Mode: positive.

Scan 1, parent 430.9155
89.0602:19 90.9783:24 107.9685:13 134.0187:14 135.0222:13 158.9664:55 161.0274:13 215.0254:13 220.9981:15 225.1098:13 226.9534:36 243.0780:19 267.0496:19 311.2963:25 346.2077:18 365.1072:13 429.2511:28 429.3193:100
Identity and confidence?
Fragments with one fitting formula: 89.0602 C4H9O2+. Observed at 13.9 min.

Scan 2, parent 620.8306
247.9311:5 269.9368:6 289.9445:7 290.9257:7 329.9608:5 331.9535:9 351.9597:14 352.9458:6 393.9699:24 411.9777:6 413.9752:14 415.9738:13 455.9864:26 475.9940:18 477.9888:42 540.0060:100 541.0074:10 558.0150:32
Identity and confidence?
Reads as inorganic or metal-containing ion. Estimated probability 0.80. Observed at 0.6 min.

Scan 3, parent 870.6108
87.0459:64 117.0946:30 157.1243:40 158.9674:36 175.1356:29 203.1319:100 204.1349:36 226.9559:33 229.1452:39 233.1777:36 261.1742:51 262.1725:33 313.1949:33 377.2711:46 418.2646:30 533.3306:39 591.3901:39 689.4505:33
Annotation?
Fragments with one fitting formula: 157.1243 C9H17O2+, 87.0459 C4H7O2+. Observed at 10.4 min.

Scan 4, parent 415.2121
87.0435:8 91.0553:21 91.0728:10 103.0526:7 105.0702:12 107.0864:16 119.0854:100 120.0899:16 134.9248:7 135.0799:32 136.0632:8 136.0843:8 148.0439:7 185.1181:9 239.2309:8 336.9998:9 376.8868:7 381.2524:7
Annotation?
Ion C22H32NaO6+, likely [M+Na]+ of C22H32O6; structure open. Estimated probability 0.83. Observed at 5.9 min.
Peak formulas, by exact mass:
87.0435 = C4H7O2+
91.0553 = C7H7+
105.0702 = C8H9+
107.0864 = C8H11+
119.0854 = C9H11+
185.1181 = C10H17O3+
Candidates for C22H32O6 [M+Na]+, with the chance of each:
CC(=O)OCC(=CC(=O)O)CCC1C(C=O)=CC(O)C2C(C)(C)CCCC12C: 0.43
none of these: 0.57

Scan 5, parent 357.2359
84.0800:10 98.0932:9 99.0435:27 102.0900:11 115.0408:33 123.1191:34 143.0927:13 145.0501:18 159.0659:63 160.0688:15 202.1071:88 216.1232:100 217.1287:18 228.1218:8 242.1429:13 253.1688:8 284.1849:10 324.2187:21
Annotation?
Fragments with one fitting formula: 84.0800 C5H10N+. Observed at 3.5 min.

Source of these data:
Mass spectrometer: maXis
Run type: blank
Method: RPLC positive mode, maXis impact HD
Data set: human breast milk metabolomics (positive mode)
